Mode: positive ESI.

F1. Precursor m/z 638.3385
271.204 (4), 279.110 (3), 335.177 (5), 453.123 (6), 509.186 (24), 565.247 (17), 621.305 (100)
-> Ion formula probably C33H54NO7P2+. Elutes at 355 s.

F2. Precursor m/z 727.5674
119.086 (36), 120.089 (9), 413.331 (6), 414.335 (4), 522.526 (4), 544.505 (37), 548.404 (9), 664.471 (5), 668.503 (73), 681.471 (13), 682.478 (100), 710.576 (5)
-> Ion formula C39H81N2NaO6P+; adduct and structure open. Likely class: Sphingolipids. Confidence 0.91. Elutes at 363 s.
Peak formulas, by exact mass: 668.503 C36H72NNaO6P+ | 548.404 C27H60NNaO6P+ | 522.526 C34H68NO2+ | 119.086 C9H11+

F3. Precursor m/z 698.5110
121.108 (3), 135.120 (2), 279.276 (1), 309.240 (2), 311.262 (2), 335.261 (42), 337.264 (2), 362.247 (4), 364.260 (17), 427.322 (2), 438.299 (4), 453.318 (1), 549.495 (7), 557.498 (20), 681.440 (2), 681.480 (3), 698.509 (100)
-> Likely formula C39H72NO7P ([M+H]+, ion C39H73NO7P+). Likely class: Glycerophospholipids. Confidence 0.89. Elutes at 378 s.
Peak formulas, by exact mass: 698.509 C39H73NO7P+ (precursor) | 557.498 C37H65O3+ | 549.495 C38H63NO+• | 438.299 C21H45NO6P+ | 364.260 C22H36O4+• | 335.261 C21H35O3+

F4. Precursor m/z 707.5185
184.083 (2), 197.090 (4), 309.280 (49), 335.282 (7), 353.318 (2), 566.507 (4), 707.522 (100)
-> Candidate ion formulas, none certain: C40H71N2O8+, score 0.14. Elutes at 385 s.

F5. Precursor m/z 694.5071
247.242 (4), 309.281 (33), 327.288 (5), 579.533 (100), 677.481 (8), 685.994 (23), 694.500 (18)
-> Candidate ion formulas, none certain: C40H72NO6S+, score 0.09. Elutes at 388 s.

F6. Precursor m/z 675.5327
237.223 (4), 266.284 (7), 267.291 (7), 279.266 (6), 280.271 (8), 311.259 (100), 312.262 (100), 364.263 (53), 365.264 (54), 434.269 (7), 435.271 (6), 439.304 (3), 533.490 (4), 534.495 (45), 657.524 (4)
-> Candidate ion formulas, none certain: C37H75N2O6S+, score 0.64. Top candidate: [M+H]+ of C37H74N2O6S. Under C37H75N2O6S+: assigned ions: 364.263 C25H34NO+, 311.259 C19H35O3+, 266.284 C18H36N+. Elutes at 391 s.

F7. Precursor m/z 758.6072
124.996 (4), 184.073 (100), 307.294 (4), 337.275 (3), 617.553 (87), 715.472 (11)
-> Ion formula probably C43H85NO7P+. Likely class: Glycerophospholipids. Confidence 0.87. Elutes at 432 s.
Peak formulas, by exact mass: 617.553 C40H73O4+ | 184.073 C5H15NO4P+

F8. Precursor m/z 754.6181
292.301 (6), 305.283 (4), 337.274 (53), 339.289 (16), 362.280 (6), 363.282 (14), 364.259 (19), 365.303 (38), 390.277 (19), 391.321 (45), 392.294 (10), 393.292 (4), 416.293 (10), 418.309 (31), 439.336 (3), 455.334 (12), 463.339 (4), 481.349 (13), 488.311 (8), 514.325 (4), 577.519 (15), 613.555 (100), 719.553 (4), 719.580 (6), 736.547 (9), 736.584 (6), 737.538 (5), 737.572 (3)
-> Ion formula probably C44H84NO8+. Confidence 0.59. Elutes at 438 s.
Peak formulas, by exact mass: 719.580 C44H79O7+ | 613.555 C41H73O3+ | 577.519 C37H69O4+ | 391.321 C25H43O3+ | 390.277 C24H38O4+• | 364.259 C22H36O4+• | 339.289 C21H39O3+ | 337.274 C21H37O3+ | 305.283 C21H37O+ | 292.301 C20H38N+

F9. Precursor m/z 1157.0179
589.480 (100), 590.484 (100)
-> Ion formula probably C76H134NO6+. Much of the strong signal is not assigned to this ion. Elutes at 446 s.

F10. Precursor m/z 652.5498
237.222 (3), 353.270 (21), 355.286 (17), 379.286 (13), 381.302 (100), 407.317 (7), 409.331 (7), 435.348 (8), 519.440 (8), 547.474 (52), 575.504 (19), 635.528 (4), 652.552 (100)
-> Ion formula probably C39H74NO6+. Elutes at 475 s.
Peak formulas, by exact mass: 652.552 C39H74NO6+ (precursor) | 635.528 C39H71O6+ | 575.504 C37H67O4+ | 547.474 C35H63O4+ | 519.440 C33H59O4+ | 435.348 C27H47O4+ | 409.331 C25H45O4+ | 407.317 C25H43O4+ | 381.302 C23H41O4+ | 379.286 C23H39O4+ | 355.286 C21H39O4+ | 353.270 C21H37O4+

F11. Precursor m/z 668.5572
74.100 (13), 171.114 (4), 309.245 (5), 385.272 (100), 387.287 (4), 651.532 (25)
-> Likely formula C43H70O4 ([M+NH4]+, ion C43H74NO4+). Likely class: Glycerolipids. Confidence 0.84. Elutes at 475 s.
Peak formulas, by exact mass: 651.532 C43H71O4+ | 385.272 C25H37O3+ | 309.245 C19H33O3+

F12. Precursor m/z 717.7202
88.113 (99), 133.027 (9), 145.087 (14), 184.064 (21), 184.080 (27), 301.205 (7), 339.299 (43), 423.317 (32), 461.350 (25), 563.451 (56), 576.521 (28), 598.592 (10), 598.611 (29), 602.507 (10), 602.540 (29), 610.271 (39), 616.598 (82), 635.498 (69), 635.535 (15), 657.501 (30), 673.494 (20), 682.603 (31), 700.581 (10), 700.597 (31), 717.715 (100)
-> Fragments with one fitting formula: 145.087 C7H13O3+, 88.113 C5H14N+. Elutes at 496 s.

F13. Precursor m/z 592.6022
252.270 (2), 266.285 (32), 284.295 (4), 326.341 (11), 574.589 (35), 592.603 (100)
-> Ion formula C39H78NO2+; adduct and structure open. Likely class: Sphingolipids. Confidence 1.00. Elutes at 497 s.
Peak formulas, by exact mass: 592.603 C39H78NO2+ (precursor) | 326.341 C21H44NO+ | 284.295 C18H38NO+ | 266.285 C18H36N+ | 252.270 C17H34N+

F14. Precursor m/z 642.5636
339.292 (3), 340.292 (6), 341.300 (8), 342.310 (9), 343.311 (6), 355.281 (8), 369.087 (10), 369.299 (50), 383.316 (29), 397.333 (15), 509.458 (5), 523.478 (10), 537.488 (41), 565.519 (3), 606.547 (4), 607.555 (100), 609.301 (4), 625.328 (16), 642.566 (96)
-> Ion formula probably C38H76NO6+. Confidence 0.87. Elutes at 508 s.
Peak formulas, by exact mass: 642.566 C38H76NO6+ (precursor) | 606.547 C38H72NO4+ | 537.488 C34H65O4+ | 523.478 C36H61NO+• | 509.458 C32H61O4+ | 397.333 C24H45O4+ | 383.316 C23H43O4+ | 369.299 C22H41O4+

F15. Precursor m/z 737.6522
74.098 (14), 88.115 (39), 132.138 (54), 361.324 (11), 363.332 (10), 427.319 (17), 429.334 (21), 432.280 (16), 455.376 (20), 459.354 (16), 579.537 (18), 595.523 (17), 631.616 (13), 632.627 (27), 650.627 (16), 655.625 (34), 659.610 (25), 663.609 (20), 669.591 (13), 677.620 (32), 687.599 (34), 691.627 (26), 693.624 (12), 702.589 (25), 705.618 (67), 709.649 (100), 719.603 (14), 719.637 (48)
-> Mass differences fit C5H8 to 669.591, C6H6 to 659.610. Fragments with one fitting formula: 132.138 C7H18NO+. Elutes at 511 s.

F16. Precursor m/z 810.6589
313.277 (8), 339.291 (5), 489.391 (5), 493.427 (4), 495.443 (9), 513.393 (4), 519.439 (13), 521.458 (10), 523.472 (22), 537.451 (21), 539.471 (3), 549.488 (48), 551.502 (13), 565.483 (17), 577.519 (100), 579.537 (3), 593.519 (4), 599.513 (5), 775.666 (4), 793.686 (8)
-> Ion formula probably C51H88NO6+. Elutes at 536 s.
Peak formulas, by exact mass: 577.519 C37H69O4+ | 565.483 C35H65O5+ | 551.502 C35H67O4+ | 549.488 C35H65O4+ | 537.451 C33H61O5+ | 523.472 C33H63O4+ | 521.458 C33H61O4+ | 519.439 C33H59O4+ | 495.443 C31H59O4+ | 493.427 C31H57O4+ | 339.291 C21H39O3+

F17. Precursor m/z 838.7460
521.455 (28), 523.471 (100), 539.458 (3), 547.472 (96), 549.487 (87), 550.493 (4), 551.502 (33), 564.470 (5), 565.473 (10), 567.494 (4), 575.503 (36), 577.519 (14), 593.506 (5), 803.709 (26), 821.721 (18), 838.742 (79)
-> Mass differences fit NH3 to 821.721, H2O + NH3 to 803.709. Elutes at 542 s.

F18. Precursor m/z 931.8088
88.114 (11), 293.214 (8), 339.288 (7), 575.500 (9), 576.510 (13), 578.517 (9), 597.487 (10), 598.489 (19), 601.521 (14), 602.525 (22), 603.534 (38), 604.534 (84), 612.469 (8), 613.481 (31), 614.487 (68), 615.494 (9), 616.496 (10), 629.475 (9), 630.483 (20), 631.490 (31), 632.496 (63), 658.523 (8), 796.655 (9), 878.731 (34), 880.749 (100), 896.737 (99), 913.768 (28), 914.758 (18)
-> Ion formula probably C57H107N2O7+. This ion alone may not settle the call. Confidence 0.80. Elutes at 543 s.
Peak formulas, by exact mass: 880.749 C57H100O6+• | 630.483 C39H66O6+• | 616.496 C38H66NO5+ | 613.481 C34H65N2O7+ | 604.534 C38H70NO4+ | 601.521 C39H69O4+ | 597.487 C34H65N2O6+ | 578.517 C36H68NO4+ | 575.500 C32H67N2O6+ | 293.214 C18H29O3+

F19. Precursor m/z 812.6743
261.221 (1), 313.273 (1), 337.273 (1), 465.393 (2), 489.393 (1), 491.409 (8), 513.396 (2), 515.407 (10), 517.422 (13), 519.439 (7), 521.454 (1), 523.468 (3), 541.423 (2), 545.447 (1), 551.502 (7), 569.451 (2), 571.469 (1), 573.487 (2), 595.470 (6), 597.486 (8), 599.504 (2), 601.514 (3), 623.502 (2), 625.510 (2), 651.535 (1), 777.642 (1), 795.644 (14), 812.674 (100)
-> Ion formula C51H90NO6+; adduct and structure open. Likely class: Glycerolipids. Confidence 0.96. Elutes at 552 s.
Peak formulas, by exact mass: 812.674 C51H90NO6+ (precursor) | 777.642 C51H85O5+ | 651.535 C43H71O4+ | 625.510 C40H67NO4+• | 623.502 C41H67O4+ | 599.504 C39H67O4+ | 597.486 C39H65O4+ | 595.470 C39H63O4+ | 573.487 C37H65O4+ | 551.502 C35H67O4+ | 519.439 C33H59O4+ | 513.396 C33H53O4+ | 491.409 C31H55O4+ | 489.393 C31H53O4+ | 465.393 C29H53O4+ | 337.273 C21H37O3+ | 313.273 C19H37O3+ | 261.221 C18H29O+

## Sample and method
Sample: method: positive ion mode; run type: pooled QC
Title: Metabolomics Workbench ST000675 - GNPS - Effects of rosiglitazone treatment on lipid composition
